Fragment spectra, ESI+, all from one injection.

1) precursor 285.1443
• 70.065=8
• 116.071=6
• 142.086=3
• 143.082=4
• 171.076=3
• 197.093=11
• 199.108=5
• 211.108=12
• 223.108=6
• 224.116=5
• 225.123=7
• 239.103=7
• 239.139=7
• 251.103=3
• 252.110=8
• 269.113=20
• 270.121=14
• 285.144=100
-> Fragments: 269.113 C12H17N2O5+, 211.108 C10H15N2O3+, 197.093 C9H13N2O3+. [M+H]+ of C13H20N2O5, probably Palythene, CC=CN=C1CC(O)(CO)CC(NCC(=O)O)=C1OC. Eluted at 0.3 min.
Possible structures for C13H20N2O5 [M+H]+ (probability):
Palythene, CC=CN=C1CC(O)(CO)CC(NCC(=O)O)=C1OC, p=0.72
not listed, p=0.28

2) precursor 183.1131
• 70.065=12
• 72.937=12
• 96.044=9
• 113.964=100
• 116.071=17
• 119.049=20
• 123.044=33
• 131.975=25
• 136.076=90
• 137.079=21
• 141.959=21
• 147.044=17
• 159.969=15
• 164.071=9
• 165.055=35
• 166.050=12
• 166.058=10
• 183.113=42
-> The ion is C9H15N2O2+. This ion alone may not settle the call. Some main peaks are unassigned, so the spectrum may be mixed. Eluted at 0.4 min.

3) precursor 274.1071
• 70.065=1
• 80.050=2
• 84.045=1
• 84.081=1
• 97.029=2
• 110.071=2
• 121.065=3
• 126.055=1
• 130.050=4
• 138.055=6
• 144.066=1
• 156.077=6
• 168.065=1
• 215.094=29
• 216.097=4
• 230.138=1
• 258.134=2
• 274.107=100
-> Tentative composition C15H16NO4+. This scan alone may not settle the call. Eluted at 0.4 min.
Possible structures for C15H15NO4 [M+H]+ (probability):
Zelandopam, Oc1ccc(C2CNCc3c2ccc(O)c3O)cc1O, p=0.18
not listed, p=0.82

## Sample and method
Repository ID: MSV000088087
